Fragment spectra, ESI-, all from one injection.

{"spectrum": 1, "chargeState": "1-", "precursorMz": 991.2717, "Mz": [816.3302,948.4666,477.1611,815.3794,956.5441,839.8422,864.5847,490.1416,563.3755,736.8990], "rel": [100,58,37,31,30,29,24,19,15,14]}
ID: Tentative composition C45H51O25-. A better scan would help confirm this. Much of the strong signal is not assigned to this ion. Observed at 46.4 min. Collision energy 35.

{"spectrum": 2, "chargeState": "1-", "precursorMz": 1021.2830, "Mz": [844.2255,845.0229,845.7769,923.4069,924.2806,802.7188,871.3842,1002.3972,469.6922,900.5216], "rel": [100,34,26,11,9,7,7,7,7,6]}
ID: Tentative composition C46H53O26-. A better scan would help confirm this. Estimated probability 0.73. Observed at 46.6 min. Collision energy 35.
Ranked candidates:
  COc1cc(C=CC(=O)OCC2OC(OC3C(Oc4c(-c5ccc(O)cc5)oc5cc(OC6OC(C)C(O)C(O)C6O)cc(O)c5c4=O)OC(CO)C(O)C3O)C(O)C(O)C2O)cc(OC)c1O as [M+CH3COO]-: 0.08
  COc1cc(C=CC(=O)OCC2OC(OC3C(Oc4c(-c5ccc(O)c(OC)c5)oc5cc(OC6OC(C)C(O)C(O)C6O)cc(O)c5c4=O)OC(CO)C(O)C3O)C(O)C(O)C2O)ccc1O as [M+CH3COO]-: 0.05
  COc1cc(O)c2c(=O)c(OC3OC(COC4OC(C)C(O)C(O)C4O)C(O)C(O)C3OC3OC(COC(=O)C=Cc4cc(OC)c(O)c(OC)c4)C(O)C(O)C3O)c(-c3ccc(O)cc3)oc2c1 as [M+HCOO]-: 0.03
  not listed: 0.84

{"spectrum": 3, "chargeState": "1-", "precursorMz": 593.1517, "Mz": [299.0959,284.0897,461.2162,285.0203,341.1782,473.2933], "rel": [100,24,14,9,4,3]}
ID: Tentative composition C27H29O15-. A better scan would help confirm this. Observed at 46.6 min. Collision energy 35.

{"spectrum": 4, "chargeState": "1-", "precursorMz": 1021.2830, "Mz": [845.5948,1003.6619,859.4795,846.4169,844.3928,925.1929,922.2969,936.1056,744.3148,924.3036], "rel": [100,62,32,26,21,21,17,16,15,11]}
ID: Tentative composition C46H53O26-. A better scan would help confirm this. Much of the strong signal is not assigned to this ion. Observed at 46.6 min. Collision energy 35.

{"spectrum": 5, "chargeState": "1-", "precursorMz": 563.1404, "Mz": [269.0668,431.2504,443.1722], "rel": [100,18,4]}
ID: Tentative composition C26H27O14-. Estimated probability 0.85. Observed at 46.5 min. Collision energy 35.
Peak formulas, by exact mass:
  269.0668 C12H13O7-

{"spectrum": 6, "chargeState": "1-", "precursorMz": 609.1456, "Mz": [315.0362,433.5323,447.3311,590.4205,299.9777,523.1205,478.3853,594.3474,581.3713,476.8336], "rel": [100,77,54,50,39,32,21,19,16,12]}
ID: Tentative composition C27H29O16-. Much of the strong signal is not assigned to this ion. Observed at 46.5 min. Collision energy 35.

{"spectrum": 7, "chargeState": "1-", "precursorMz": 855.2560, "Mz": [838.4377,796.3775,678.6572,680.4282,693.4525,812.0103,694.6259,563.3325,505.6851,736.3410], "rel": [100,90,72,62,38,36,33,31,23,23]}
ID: Tentative composition C38H47O22-. Much of the strong signal is not assigned to this ion. Observed at 46.5 min. Collision energy 35.

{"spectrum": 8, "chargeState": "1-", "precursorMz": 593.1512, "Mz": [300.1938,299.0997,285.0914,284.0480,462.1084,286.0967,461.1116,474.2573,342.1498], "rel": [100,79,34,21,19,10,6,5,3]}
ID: Tentative composition C27H29O15-. A better scan would help confirm this. Estimated probability 0.89. Observed at 46.6 min. Collision energy 35.
Peak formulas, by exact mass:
  285.0914 C20H13O2-
  299.0997 C10H19O10-

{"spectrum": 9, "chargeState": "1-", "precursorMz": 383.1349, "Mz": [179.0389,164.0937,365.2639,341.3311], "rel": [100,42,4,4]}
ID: Tentative composition C18H23O9-. A better scan would help confirm this. Much of the strong signal is not assigned to this ion. Observed at 46.5 min. Collision energy 35.

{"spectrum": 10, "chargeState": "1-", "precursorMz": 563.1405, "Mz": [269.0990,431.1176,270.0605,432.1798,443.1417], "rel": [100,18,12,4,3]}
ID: The ion is C26H27O14-. A better scan would help confirm this. Observed at 46.6 min. Collision energy 35.

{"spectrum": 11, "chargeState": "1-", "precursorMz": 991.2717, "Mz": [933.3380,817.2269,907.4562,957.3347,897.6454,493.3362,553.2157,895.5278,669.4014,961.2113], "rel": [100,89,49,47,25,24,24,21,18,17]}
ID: Tentative composition C45H51O25-. Much of the strong signal is not assigned to this ion. Observed at 46.5 min. Collision energy 35.

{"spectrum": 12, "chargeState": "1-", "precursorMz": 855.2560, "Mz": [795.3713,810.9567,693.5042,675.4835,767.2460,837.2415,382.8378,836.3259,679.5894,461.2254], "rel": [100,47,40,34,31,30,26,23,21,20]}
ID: Tentative composition C38H47O22-. Much of the strong signal is not assigned to this ion. Observed at 46.5 min. Collision energy 35.

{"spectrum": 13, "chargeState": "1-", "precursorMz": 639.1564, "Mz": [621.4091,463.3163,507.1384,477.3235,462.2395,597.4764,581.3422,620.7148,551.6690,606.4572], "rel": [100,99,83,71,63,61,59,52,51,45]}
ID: Tentative composition C28H31O17-. Much of the strong signal is not assigned to this ion. Observed at 46.6 min. Collision energy 35.

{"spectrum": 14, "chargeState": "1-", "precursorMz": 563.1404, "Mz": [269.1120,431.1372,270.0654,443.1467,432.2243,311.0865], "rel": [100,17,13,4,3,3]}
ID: The ion is C26H27O14-. A better scan would help confirm this. Much of the strong signal is not assigned to this ion. Observed at 46.5 min. Collision energy 35.

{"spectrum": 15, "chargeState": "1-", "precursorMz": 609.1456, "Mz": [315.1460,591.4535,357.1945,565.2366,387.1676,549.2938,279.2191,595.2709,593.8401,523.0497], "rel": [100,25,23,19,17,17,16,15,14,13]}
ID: Tentative composition C27H29O16-. Much of the strong signal is not assigned to this ion. Observed at 46.5 min. Collision energy 35.

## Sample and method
Listed for the study as a whole: Petroselinum crispum, blank sample
Instrument: LTQ-FT (Thermo Fisher Scientific)
Sample metadata: cultivar: Paramount; treatment: greenhouse grown, 34S labeled; organism: Petroselinum crispum; tissue: shoot
Project: LC-MS analysis of parsley
Accession: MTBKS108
